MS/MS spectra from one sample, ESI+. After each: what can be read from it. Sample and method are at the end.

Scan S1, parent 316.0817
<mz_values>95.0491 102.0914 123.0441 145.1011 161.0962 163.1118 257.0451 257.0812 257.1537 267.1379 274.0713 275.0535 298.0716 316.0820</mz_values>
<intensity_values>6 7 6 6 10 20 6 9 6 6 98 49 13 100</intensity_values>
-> Ion formula probably C16H14NO6+. Estimated probability 0.66. Elutes at 4.8 min.
Assigned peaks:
  316.0820 = C16H14NO6+ precursor
  298.0716 = C16H12NO5+ loss of H2O
  274.0713 = C14H12NO5+ loss of C2H2O
  257.0812 = C15H13O4+ loss of CHNO2
  257.0451 = C14H9O5+ loss of C2H5NO
  123.0441 = C7H7O2+
  95.0491 = C6H7O+

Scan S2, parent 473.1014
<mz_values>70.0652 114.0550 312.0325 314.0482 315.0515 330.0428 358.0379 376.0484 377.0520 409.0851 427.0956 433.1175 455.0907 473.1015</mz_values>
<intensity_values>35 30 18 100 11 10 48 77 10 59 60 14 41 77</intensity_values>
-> Likely formula C22H20N2O8S ([M+H]+, ion C22H21N2O8S+). Estimated probability 0.81. Elutes at 4.7 min.
Assigned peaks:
  473.1015 = C22H21N2O8S+ precursor
  455.0907 = C22H19N2O7S+ loss of H2O
  427.0956 = C21H19N2O6S+ loss of CH2O2
  409.0851 = C21H17N2O5S+ loss of CH2O2 + H2O
  376.0484 = C17H14NO7S+ loss of C5H7NO
  358.0379 = C17H12NO6S+
  330.0428 = C16H12NO5S+
  314.0482 = C16H12NO4S+
  312.0325 = C16H10NO4S+
  114.0550 = C5H8NO2+
  70.0652 = C4H8N+

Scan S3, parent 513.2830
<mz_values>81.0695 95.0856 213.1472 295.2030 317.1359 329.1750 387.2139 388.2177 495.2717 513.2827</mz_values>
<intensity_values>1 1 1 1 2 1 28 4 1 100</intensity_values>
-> Likely formula C28H42O7 ([M+Na]+, ion C28H42NaO7+). Estimated probability 0.76. Elutes at 4.8 min.
Assigned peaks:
  513.2827 = C28H42NaO7+ precursor
  387.2139 = C21H32NaO5+
  317.1359 = C16H22NaO5+
  295.2030 = C19H28NaO+

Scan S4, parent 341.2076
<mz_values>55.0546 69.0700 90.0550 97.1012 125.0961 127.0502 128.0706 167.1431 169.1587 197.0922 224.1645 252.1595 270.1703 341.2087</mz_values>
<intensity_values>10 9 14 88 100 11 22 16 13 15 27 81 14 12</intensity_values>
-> Ion formula probably C17H29N2O5+. Estimated probability 0.81. Elutes at 4.7 min.
Assigned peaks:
  341.2087 = C17H29N2O5+ precursor
  270.1703 = C14H24NO4+ loss of C3H5NO
  252.1595 = C14H22NO3+ loss of C3H7NO2
  224.1645 = C13H22NO2+
  197.0922 = C9H13N2O3+
  169.1587 = C11H21O+
  167.1431 = C11H19O+
  128.0706 = C6H10NO2+
  127.0502 = C5H7N2O2+
  125.0961 = C8H13O+
  97.1012 = C7H13+
  90.0550 = C3H8NO2+
  69.0700 = C5H9+
  55.0546 = C4H7+

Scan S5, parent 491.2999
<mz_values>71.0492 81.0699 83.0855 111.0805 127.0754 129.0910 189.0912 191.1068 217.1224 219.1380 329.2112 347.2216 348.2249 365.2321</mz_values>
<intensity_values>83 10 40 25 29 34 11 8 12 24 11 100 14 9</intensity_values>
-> Ion formula probably C28H43O7+. Estimated probability 0.81. Elutes at 4.8 min.
Assigned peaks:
  365.2321 = C21H33O5+
  347.2216 = C21H31O4+
  329.2112 = C21H29O3+
  219.1380 = C14H19O2+
  217.1224 = C14H17O2+
  191.1068 = C12H15O2+
  189.0912 = C12H13O2+
  129.0910 = C7H13O2+
  127.0754 = C7H11O2+
  111.0805 = C7H11O+
  83.0855 = C6H11+
  81.0699 = C6H9+
  71.0492 = C4H7O+

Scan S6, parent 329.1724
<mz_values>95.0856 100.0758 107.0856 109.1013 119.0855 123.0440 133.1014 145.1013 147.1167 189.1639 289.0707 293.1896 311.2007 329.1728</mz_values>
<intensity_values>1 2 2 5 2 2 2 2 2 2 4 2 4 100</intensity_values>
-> Ion formula probably C18H26NaO4+. Estimated probability 0.58. Elutes at 4.8 min.
Assigned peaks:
  329.1728 = C18H26NaO4+ precursor
  189.1639 = C14H21+
  147.1167 = C11H15+
  145.1013 = C11H13+
  133.1014 = C10H13+
  123.0440 = C7H7O2+
  119.0855 = C9H11+
  109.1013 = C8H13+
  107.0856 = C8H11+
  95.0856 = C7H11+

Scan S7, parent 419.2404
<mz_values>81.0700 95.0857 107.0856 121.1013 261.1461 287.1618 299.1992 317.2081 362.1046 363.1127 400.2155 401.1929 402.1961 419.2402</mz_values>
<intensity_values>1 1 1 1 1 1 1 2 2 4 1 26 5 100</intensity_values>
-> Likely formula C22H36O6 ([M+Na]+, ion C22H36NaO6+). Elutes at 5.0 min.

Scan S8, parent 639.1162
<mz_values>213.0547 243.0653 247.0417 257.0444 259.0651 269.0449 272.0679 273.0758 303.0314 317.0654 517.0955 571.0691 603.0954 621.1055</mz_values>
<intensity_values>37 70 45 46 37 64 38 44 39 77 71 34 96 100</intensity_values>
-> Mass differences fit H2O to 621.1055, 2 H2O to 603.0954. No formula scored well. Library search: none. Elutes at 4.8 min.

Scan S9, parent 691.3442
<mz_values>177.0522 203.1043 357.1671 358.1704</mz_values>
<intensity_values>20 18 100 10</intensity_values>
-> Tentative formulas, best first: C38H52NaO10+ (95% of fragment height). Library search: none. Elutes at 4.8 min.

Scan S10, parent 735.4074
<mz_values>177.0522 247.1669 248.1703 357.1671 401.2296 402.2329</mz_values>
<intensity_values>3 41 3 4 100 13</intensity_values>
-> Likely formula C41H60O10 ([M+Na]+, ion C41H60NaO10+). This ion alone may not settle the call. Estimated probability 0.71. Elutes at 4.8 min.
Assigned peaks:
  401.2296 = C22H34NaO5+
  247.1669 = C14H24NaO2+

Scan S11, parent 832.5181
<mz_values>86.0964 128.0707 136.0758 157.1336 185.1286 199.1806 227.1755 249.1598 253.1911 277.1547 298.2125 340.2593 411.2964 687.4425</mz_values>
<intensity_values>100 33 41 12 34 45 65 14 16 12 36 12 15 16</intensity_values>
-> Ion formula probably C42H70N7O10+. Estimated probability 0.56. Elutes at 4.7 min.
Assigned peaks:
  687.4425 = C36H59N6O7+
  340.2593 = C18H34N3O3+
  298.2125 = C15H28N3O3+
  277.1547 = C15H21N2O3+
  253.1911 = C14H25N2O2+
  249.1598 = C14H21N2O2+
  227.1755 = C12H23N2O2+
  199.1806 = C11H23N2O+
  185.1286 = C9H17N2O2+
  157.1336 = C8H17N2O+
  136.0758 = C8H10NO+
  128.0707 = C6H10NO2+
  86.0964 = C5H12N+

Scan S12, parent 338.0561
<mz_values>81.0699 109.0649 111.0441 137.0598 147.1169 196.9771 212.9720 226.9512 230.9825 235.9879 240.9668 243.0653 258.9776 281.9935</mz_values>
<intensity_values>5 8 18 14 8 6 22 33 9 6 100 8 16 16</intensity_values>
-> Likely inorganic or metal-containing ion. Estimated probability 0.80. Elutes at 4.7 min.

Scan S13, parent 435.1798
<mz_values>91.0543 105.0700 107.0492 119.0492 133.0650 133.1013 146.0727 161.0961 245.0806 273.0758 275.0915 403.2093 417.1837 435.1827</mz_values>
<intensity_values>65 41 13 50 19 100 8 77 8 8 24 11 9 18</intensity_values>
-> Ion formula probably C26H27O6+. Estimated probability 0.61. Elutes at 4.9 min.
Assigned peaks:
  435.1827 = C26H27O6+ precursor
  275.0915 = C15H15O5+
  273.0758 = C15H13O5+
  245.0806 = C14H13O4+
  161.0961 = C11H13O+
  133.1013 = C10H13+
  133.0650 = C9H9O+
  119.0492 = C8H7O+
  107.0492 = C7H7O+
  105.0700 = C8H9+
  91.0543 = C7H7+

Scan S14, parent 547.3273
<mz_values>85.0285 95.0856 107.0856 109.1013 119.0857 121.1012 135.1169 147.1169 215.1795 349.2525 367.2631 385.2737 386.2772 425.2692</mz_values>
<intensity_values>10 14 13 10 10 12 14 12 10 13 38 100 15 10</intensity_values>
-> Likely formula C31H46O8 ([M+H]+, ion C31H47O8+). Estimated probability 0.85. Elutes at 4.9 min.
Assigned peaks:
  425.2692 = C27H37O4+
  385.2737 = C25H37O3+
  367.2631 = C25H35O2+
  349.2525 = C25H33O+
  215.1795 = C16H23+
  147.1169 = C11H15+
  135.1169 = C10H15+
  121.1012 = C9H13+
  119.0857 = C9H11+
  109.1013 = C8H13+
  107.0856 = C8H11+
  95.0856 = C7H11+
  85.0285 = C4H5O2+

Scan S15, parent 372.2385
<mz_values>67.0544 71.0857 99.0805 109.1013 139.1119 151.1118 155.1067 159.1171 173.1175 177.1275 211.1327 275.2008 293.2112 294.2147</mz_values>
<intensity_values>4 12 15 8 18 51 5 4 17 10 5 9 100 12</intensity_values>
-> Ion formula probably C19H34NO6+. This ion alone may not settle the call. Estimated probability 0.89. Elutes at 4.9 min.
Assigned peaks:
  293.2112 = C18H29O3+ loss of CH5NO3
  275.2008 = C18H27O2+ loss of CH7NO4
  211.1327 = C12H19O3+
  177.1275 = C12H17O+
  173.1175 = C9H17O3+
  155.1067 = C9H15O2+
  151.1118 = C10H15O+
  139.1119 = C9H15O+
  109.1013 = C8H13+
  99.0805 = C6H11O+
  71.0857 = C5H11+

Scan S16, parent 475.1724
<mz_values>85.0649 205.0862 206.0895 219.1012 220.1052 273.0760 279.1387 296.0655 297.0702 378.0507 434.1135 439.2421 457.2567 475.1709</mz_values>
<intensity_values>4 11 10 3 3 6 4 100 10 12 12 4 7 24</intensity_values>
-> Ion formula probably C26H28NaO7+. Estimated probability 0.57. Elutes at 4.9 min.
Assigned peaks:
  475.1709 = C26H28NaO7+ precursor
  296.0655 = C15H13NaO5+•
  273.0760 = C15H13O5+
  205.0862 = C12H13O3+
  85.0649 = C5H9O+

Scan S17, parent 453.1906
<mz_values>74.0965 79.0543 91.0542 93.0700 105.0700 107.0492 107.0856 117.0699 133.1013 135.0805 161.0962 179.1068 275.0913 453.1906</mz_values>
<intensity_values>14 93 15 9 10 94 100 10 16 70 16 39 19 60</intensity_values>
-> Ion formula probably C26H29O7+. Estimated probability 0.80. Elutes at 4.8 min.
Assigned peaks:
  453.1906 = C26H29O7+ precursor
  275.0913 = C15H15O5+
  179.1068 = C11H15O2+
  161.0962 = C11H13O+
  135.0805 = C9H11O+
  133.1013 = C10H13+
  117.0699 = C9H9+
  107.0856 = C8H11+
  107.0492 = C7H7O+
  105.0700 = C8H9+
  93.0700 = C7H9+
  91.0542 = C7H7+
  79.0543 = C6H7+

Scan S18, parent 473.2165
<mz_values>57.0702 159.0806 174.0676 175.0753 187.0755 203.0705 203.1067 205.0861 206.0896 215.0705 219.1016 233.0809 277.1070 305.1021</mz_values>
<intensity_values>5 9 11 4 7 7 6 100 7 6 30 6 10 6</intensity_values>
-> Tentative formulas, best first: C26H33O8+ (95% of fragment height). Under C26H33O8+: fragments: 305.1021 C16H17O6+, 277.1070 C15H17O5+, 233.0809 C13H13O4+, 219.1016 C13H15O3+, 215.0705 C13H11O3+, 205.0861 C12H13O3+, 203.1067 C13H15O2+, 203.0705 C12H11O3+, 187.0755 C12H11O2+, 175.0753 C11H11O2+, 159.0806 C11H11O+, 57.0702 C4H9+. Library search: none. Elutes at 4.9 min.

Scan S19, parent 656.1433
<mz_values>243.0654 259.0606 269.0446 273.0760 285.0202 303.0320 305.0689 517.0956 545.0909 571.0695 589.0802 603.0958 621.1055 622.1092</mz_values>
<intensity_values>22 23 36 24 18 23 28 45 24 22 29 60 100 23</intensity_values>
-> Ion formula probably C31H30NO13S+. Estimated probability 0.80. Elutes at 4.8 min.
Assigned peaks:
  621.1055 = C31H25O12S+ loss of H2O + NH3
  603.0958 = C31H23O11S+ loss of 2 H2O + NH3
  589.0802 = C30H21O11S+ loss of CH9NO2
  571.0695 = C30H19O10S+ loss of CH11NO3
  545.0909 = C29H21O9S+
  517.0956 = C28H21O8S+
  305.0689 = C12H17O7S+
  303.0320 = C15H11O5S+
  273.0760 = C15H13O5+
  269.0446 = C15H9O5+
  259.0606 = C14H11O5+
  243.0654 = C14H11O4+

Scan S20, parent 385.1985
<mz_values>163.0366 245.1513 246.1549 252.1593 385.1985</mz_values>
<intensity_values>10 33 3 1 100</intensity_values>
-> Likely formula C21H30O5 ([M+Na]+, ion C21H30NaO5+). Estimated probability 0.72. Elutes at 4.7 min.
Possible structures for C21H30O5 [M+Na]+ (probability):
  0.06 Talarolutin A, CC1CC(=O)C2=C(O1)OC1(C)CCC3C(C)(C)C(O)CC(=O)C3(C)C1C2
  0.04 CC1CC(=O)C2=C(O1)OC1(C)CCC3(O)C(C)(C)CCC(=O)C3(C)C1C2
  0.90 not listed
Assigned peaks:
  385.1985 = C21H30NaO5+ precursor
  245.1513 = C14H22NaO2+
  163.0366 = C7H8NaO3+

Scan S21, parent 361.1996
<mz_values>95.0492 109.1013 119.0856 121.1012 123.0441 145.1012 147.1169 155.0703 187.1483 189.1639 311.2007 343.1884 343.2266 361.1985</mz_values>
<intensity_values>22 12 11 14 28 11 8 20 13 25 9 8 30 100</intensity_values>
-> Mass differences fit H2O to 343.1884. Small ions: 155.0703 C8H11O3+, 147.1169 C11H15+, 145.1012 C11H13+, 123.0441 C7H7O2+, 121.1012 C9H13+, 119.0856 C9H11+, 109.1013 C8H13+, 95.0492 C6H7O+. No formula scored well. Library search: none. Elutes at 4.9 min.

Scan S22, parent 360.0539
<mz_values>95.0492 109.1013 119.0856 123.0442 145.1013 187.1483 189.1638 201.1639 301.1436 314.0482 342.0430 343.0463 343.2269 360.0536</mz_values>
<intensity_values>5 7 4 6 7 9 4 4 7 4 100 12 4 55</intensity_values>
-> Likely formula C17H13NO6S ([M+H]+, ion C17H14NO6S+). Estimated probability 0.73. Elutes at 4.9 min.
Assigned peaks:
  360.0536 = C17H14NO6S+ precursor
  342.0430 = C17H12NO5S+ loss of H2O
  123.0442 = C7H7O2+
  95.0492 = C6H7O+

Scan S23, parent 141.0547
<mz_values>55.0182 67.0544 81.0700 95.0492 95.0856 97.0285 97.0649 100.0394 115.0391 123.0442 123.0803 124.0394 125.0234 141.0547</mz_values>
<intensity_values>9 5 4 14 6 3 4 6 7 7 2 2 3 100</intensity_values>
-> Mass differences fit H2O to 123.0442, CO2 to 97.0649, CH2O2 to 95.0492, C2H2O3 to 67.0544. Small ions: 125.0234 C6H5O3+, 123.0442 C7H7O2+, 115.0391 C5H7O3+, 100.0394 C4H6NO2+, 97.0649 C6H9O+, 97.0285 C5H5O2+, 95.0492 C6H7O+, 81.0700 C6H9+, 67.0544 C5H7+, 55.0182 C3H3O+. No formula scored well. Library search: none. Elutes at 4.9 min.

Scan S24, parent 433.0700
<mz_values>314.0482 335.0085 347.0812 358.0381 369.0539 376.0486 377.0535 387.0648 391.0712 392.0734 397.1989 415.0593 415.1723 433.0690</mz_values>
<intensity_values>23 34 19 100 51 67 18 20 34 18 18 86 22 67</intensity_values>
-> Mass differences fit H2O to 415.0593, CH2O2 to 387.0648, CH2O2 + H2O to 369.0539, C2H5NO2 to 358.0381. Tentative formulas, best first: C19H17N2O8S+ (73% of fragment height). The first would be C19H16N2O8S as [M+H]+. Under C19H17N2O8S+: fragment formulas: 415.0593 C19H15N2O7S+, 387.0648 C18H15N2O6S+, 376.0486 C17H14NO7S+, 369.0539 C18H13N2O5S+, 358.0381 C17H12NO6S+, 314.0482 C16H12NO4S+. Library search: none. Elutes at 4.7 min.

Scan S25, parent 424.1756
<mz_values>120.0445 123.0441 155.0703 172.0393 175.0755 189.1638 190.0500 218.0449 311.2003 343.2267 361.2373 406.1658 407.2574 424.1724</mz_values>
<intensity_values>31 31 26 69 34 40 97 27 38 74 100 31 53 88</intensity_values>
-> Mass differences fit H2O to 406.1658. Small ions: 155.0703 C8H11O3+, 123.0441 C7H7O2+. No formula scored well. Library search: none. Elutes at 4.7 min.

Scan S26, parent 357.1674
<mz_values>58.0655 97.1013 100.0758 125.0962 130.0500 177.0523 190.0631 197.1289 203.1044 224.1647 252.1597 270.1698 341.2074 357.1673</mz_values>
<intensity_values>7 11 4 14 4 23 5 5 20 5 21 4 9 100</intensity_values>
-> Likely formula C19H26O5 ([M+Na]+, ion C19H26NaO5+). A better scan would help confirm this. Estimated probability 0.86. Elutes at 4.7 min.
Assigned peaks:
  357.1673 = C19H26NaO5+ precursor
  203.1044 = C11H16NaO2+
  190.0631 = C11H10O3+•
  177.0523 = C8H10NaO3+
  125.0962 = C8H13O+
  97.1013 = C7H13+

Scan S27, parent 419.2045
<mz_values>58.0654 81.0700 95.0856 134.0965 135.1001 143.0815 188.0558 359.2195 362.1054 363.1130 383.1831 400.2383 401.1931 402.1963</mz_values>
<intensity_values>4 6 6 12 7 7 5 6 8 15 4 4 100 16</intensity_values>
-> Likely formula C21H32O7 ([M+Na]+, ion C21H32NaO7+). Estimated probability 0.82. Elutes at 4.9 min.
Assigned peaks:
  401.1931 = C21H30NaO6+ loss of H2O
  95.0856 = C7H11+
  81.0700 = C6H9+

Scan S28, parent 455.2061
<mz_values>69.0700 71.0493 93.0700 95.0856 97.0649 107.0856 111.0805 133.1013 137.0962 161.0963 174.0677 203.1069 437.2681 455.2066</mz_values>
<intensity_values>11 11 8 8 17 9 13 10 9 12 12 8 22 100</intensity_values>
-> Likely formula C26H30O7 ([M+H]+, ion C26H31O7+). A better scan would help confirm this. Estimated probability 0.76. Elutes at 4.7 min.
Assigned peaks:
  455.2066 = C26H31O7+ precursor
  203.1069 = C13H15O2+
  174.0677 = C11H10O2+•
  161.0963 = C11H13O+
  137.0962 = C9H13O+
  133.1013 = C10H13+
  111.0805 = C7H11O+
  107.0856 = C8H11+
  97.0649 = C6H9O+
  95.0856 = C7H11+
  93.0700 = C7H9+
  71.0493 = C4H7O+
  69.0700 = C5H9+

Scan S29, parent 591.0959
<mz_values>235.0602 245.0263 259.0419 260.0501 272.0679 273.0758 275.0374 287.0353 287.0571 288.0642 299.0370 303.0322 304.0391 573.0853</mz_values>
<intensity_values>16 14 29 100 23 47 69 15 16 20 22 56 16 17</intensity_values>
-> Ion formula probably C30H23O11S+. Estimated probability 0.77. Elutes at 4.8 min.
Assigned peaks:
  573.0853 = C30H21O10S+ loss of H2O
  303.0322 = C15H11O5S+
  299.0370 = C16H11O4S+
  275.0374 = C14H11O4S+
  273.0758 = C15H13O5+
  272.0679 = C15H12O5+•
  260.0501 = C14H12O3S+•
  259.0419 = C14H11O3S+
  245.0263 = C13H9O3S+
  235.0602 = C12H11O5+

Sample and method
Organism or sample type: Alternaria
Acquired on: Q Exactive
This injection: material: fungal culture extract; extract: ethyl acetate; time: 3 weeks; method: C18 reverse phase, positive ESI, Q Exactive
Data set: Chemical and Genetic Fungal Diversity
Accession: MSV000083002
